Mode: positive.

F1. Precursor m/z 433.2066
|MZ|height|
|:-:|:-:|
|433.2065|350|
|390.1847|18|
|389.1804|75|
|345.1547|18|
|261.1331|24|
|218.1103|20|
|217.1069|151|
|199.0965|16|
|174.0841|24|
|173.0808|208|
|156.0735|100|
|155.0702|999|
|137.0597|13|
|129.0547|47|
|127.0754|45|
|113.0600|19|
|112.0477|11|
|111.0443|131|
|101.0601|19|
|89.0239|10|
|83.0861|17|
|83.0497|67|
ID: Tentatively 1,4,7,14,17,20-hexaoxacyclohexacosane-8,13,21,26-tetrone, O=C1CCCCC(=O)OCCOCCOC(=O)CCCCC(=O)OCCOCCO1 (C20H32O10, [M+H]+). Likely class: Carboxylic acids and derivatives. Estimated probability 0.67. RT = 0.5 min.
Peak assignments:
- 83.0497: C5H7O+
- 111.0443: C6H7O2+
- 127.0754: C7H11O2+
- 129.0547: C6H9O3+
- 173.0808: C8H13O4+
- 217.1069: C10H17O5+
- 389.1804: C18H29O9+ (loss of C2H4O)
- 433.2065: C20H33O10+ (precursor)
Structure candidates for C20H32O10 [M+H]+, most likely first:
- 1,4,7,14,17,20-hexaoxacyclohexacosane-8,13,21,26-tetrone, O=C1CCCCC(=O)OCCOCCOC(=O)CCCCC(=O)OCCOCCO1, p=67%
- something else, p=33%

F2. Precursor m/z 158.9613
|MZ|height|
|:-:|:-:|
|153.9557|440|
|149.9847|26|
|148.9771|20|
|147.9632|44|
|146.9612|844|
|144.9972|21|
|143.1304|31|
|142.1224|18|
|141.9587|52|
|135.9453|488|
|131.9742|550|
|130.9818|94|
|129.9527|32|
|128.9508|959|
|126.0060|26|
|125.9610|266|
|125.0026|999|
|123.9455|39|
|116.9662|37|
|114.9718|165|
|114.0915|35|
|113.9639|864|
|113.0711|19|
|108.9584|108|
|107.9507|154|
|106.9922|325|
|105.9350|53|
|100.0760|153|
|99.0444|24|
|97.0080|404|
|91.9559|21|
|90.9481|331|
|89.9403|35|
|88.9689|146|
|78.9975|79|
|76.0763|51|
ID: Reads as inorganic or metal-containing ion. Estimated probability 0.80. RT = 0.5 min

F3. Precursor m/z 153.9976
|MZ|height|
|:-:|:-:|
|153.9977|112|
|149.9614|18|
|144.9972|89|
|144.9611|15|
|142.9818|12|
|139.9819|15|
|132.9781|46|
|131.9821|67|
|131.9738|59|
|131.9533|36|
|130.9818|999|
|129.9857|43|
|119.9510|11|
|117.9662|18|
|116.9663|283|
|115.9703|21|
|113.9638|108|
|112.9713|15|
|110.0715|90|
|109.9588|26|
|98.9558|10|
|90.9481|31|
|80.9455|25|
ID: Reads as inorganic or metal-containing ion. Estimated probability 0.80. RT = 0.5 min

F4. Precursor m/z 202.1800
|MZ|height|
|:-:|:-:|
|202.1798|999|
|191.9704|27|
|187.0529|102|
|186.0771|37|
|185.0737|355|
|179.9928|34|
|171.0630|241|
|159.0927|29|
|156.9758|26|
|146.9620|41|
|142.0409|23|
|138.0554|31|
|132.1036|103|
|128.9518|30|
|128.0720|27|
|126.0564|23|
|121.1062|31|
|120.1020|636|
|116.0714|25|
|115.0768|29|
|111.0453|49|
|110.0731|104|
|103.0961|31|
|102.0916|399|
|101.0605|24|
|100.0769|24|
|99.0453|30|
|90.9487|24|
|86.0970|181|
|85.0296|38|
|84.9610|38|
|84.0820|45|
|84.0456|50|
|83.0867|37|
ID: Ion C11H24NO2+, likely [M+H]+ of C11H23NO2; structure open. Estimated probability 0.72. RT = 0.5 min.
Peak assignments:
- 83.0867: C6H11+
- 85.0296: C4H5O2+
- 86.0970: C5H12N+
- 99.0453: C5H7O2+
- 102.0916: C5H12NO+
- 120.1020: C5H14NO2+ (loss of C6H10)
- 202.1798: C11H24NO2+ (precursor)

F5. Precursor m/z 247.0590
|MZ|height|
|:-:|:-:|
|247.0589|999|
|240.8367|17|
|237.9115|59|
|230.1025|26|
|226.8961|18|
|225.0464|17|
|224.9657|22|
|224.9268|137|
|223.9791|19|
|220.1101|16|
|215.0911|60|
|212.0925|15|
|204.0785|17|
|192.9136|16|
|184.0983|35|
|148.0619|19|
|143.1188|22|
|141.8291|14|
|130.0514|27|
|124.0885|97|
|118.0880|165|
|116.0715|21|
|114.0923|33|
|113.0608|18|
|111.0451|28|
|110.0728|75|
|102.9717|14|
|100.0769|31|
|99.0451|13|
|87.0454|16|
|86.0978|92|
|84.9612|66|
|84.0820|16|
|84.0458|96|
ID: Ion formula probably C9H12KN4O2+. Another ion of the same compound would help confirm this. RT = 0.5 min

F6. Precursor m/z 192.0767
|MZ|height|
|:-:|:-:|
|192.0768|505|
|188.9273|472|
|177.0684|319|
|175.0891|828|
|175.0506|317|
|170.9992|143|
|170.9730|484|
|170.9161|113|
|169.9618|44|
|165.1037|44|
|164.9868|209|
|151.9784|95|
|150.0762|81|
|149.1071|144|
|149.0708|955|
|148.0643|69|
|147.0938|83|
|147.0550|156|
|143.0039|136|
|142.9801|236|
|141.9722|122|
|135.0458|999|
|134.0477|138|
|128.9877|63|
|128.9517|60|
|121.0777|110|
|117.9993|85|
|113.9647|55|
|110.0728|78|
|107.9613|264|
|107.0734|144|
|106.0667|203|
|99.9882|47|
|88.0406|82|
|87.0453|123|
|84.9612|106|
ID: Composition C9H10N3O2+; not identified further. This scan alone may not settle the call. Some main peaks are unassigned, so the spectrum may be mixed. RT = 0.5 min

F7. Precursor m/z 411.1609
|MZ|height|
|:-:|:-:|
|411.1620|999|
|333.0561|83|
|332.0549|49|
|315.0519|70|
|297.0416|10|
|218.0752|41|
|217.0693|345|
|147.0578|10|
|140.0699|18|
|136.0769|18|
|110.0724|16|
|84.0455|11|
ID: Tentatively 1,4,7,14,17-pentaoxacyclotricosane-8,13,18,23-tetrone, O=C1CCCCC(=O)OCCOC(=O)CCCCC(=O)OCCOCCO1 (C18H28O9, [M+Na]+). Another ion of the same compound would help confirm this. Estimated probability 0.56. RT = 0.5 min.
Peak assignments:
- 217.0693: C7H14NaO6+
- 411.1620: C18H28NaO9+ (precursor)

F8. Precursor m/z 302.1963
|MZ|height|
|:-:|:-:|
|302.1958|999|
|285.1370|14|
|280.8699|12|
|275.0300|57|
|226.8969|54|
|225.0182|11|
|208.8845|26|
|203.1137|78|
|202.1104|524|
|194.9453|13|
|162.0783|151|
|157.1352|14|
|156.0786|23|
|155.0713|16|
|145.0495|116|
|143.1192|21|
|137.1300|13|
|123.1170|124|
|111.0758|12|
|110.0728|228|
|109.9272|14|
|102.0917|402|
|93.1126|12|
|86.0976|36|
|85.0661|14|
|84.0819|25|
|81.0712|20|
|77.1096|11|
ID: Ion C15H28NO5+, likely [M+H]+ of C15H27NO5; structure open. This scan alone may not settle the call. Estimated probability 0.78. RT = 0.6 min.
Peak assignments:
- 84.0819: C5H10N+
- 86.0976: C5H12N+
- 102.0917: C5H12NO+
- 123.1170: C9H15+
- 145.0495: C6H9O4+
- 302.1958: C15H28NO5+ (precursor)
Structure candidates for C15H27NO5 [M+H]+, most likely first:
- CC1(C)CC(O)CC(C)(C)N1CCOC(=O)CCC(=O)O, p=42%
- something else, p=58%

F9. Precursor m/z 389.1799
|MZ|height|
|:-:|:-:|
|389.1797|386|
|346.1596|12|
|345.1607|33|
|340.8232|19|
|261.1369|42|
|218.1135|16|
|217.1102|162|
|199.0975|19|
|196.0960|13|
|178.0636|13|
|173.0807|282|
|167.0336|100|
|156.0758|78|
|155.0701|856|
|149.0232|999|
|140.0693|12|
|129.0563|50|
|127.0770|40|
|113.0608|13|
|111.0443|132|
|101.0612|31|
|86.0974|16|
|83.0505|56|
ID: Tentatively 1,4,7,14,17-pentaoxacyclotricosane-8,13,18,23-tetrone, O=C1CCCCC(=O)OCCOC(=O)CCCCC(=O)OCCOCCO1 (C18H28O9, [M+H]+). Estimated probability 0.65. RT = 0.6 min.
Peak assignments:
- 111.0443: C6H7O2+
- 149.0232: C8H5O3+
- 167.0336: C8H7O4+
- 173.0807: C8H13O4+
- 389.1797: C18H29O9+ (precursor)
Structure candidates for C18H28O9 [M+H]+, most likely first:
- 1,4,7,14,17-pentaoxacyclotricosane-8,13,18,23-tetrone, O=C1CCCCC(=O)OCCOC(=O)CCCCC(=O)OCCOCCO1, p=65%
- something else, p=35%

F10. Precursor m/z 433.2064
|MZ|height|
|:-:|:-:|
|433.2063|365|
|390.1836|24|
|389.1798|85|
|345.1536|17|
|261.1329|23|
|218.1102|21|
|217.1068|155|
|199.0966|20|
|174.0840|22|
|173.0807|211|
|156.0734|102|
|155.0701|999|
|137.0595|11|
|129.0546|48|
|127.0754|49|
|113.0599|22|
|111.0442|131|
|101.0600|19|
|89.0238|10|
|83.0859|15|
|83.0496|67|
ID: Tentatively 1,4,7,14,17,20-hexaoxacyclohexacosane-8,13,21,26-tetrone, O=C1CCCCC(=O)OCCOCCOC(=O)CCCCC(=O)OCCOCCO1 (C20H32O10, [M+H]+). Estimated probability 0.67. RT = 0.6 min.
Peak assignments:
- 83.0496: C5H7O+
- 111.0442: C6H7O2+
- 127.0754: C7H11O2+
- 129.0546: C6H9O3+
- 173.0807: C8H13O4+
- 217.1068: C10H17O5+
- 389.1798: C18H29O9+ (loss of C2H4O)
- 433.2063: C20H33O10+ (precursor)
Structure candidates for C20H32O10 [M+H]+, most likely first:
- 1,4,7,14,17,20-hexaoxacyclohexacosane-8,13,21,26-tetrone, O=C1CCCCC(=O)OCCOCCOC(=O)CCCCC(=O)OCCOCCO1, p=67%
- something else, p=33%

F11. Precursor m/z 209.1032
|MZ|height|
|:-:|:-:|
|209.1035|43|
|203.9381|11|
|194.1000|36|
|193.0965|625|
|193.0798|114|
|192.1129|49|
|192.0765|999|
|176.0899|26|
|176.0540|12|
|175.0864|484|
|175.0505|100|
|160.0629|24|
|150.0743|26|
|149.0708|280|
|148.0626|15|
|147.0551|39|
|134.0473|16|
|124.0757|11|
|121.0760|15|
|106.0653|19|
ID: Ion C9H13N4O2+, likely [M+H]+ of C9H12N4O2; structure open. Estimated probability 0.72. RT = 0.6 min.
Peak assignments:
- 149.0708: C8H9N2O+ (loss of CH4N2O)
- 192.0765: C9H10N3O2+ (loss of NH3)
- 209.1035: C9H13N4O2+ (precursor)
Structure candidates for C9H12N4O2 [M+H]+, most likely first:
- [3-(carbamoylamino)-4-methylphenyl]urea, Cc1ccc(NC(N)=O)cc1NC(N)=O, p=41%
- [3-(carbamoylamino)-2-methylphenyl]urea, Cc1c(NC(N)=O)cccc1NC(N)=O, p=3%
- something else, p=56%

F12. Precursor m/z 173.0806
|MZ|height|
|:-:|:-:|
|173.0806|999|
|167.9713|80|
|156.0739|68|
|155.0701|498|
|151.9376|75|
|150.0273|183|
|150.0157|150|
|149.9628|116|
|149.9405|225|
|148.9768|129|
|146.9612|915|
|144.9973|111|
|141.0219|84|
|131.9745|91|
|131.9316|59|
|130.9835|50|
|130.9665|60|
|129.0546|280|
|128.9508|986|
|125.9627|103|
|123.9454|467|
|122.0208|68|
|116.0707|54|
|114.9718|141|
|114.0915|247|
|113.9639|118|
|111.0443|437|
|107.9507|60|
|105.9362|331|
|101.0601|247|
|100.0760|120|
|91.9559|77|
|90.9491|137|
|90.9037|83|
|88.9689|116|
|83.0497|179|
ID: Ion formula probably C8H13O4+. Possibly formed in the source. Some main peaks are unassigned, so the spectrum may be mixed. RT = 0.6 min

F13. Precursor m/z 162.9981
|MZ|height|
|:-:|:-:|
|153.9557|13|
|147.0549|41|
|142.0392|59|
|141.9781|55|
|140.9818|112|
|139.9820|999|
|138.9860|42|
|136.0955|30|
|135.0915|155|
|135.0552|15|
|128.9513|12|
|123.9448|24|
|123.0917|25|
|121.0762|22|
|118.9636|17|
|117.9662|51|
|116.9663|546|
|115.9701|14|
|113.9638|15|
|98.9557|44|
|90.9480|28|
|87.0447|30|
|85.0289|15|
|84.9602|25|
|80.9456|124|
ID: Reads as inorganic or metal-containing ion. Estimated probability 0.80. RT = 0.6 min

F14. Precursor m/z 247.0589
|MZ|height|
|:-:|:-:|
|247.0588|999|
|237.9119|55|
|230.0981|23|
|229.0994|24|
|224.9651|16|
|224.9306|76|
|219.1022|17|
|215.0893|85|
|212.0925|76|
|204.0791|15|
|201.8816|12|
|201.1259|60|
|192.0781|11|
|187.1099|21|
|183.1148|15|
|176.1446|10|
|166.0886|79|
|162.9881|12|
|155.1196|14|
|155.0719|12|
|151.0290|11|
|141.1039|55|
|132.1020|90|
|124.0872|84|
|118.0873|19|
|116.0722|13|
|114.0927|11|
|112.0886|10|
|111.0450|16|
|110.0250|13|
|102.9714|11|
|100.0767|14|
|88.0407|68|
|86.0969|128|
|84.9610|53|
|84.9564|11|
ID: Ion formula probably C9H12KN4O2+. Another ion of the same compound would help confirm this. RT = 0.6 min

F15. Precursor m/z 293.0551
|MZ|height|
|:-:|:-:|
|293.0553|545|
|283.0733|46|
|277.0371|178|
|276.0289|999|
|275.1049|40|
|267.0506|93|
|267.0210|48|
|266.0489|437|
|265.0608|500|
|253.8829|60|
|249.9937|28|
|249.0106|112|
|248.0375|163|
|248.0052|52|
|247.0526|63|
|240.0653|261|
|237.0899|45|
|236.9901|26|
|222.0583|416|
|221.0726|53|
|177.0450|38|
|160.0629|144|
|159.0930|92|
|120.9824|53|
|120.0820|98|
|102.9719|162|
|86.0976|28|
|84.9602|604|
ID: Probably not a sample metabolite as such: iron adduct ion, FeC10H18N2O3Na+. Estimated probability 0.80. RT = 0.7 min

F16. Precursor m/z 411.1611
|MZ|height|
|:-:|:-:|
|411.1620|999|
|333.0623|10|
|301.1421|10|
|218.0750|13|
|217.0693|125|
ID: Tentatively 1,4,7,14,17-pentaoxacyclotricosane-8,13,18,23-tetrone, O=C1CCCCC(=O)OCCOC(=O)CCCCC(=O)OCCOCCO1 (C18H28O9, [M+Na]+). Another ion of the same compound would help confirm this. Estimated probability 0.58. RT = 0.7 min.
Peak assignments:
- 217.0693: C7H14NaO6+
- 301.1421: C16H22NaO4+
- 411.1620: C18H28NaO9+ (precursor)

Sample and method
Species: Homo sapiens
MS platform: Q Exactive
Study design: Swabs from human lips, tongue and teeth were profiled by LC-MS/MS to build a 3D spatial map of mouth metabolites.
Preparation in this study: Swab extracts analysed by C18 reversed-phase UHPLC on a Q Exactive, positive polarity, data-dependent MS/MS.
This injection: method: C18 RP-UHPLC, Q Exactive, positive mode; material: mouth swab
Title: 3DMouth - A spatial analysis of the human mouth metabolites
Tags: Human, Swab, Mouth, Teeth
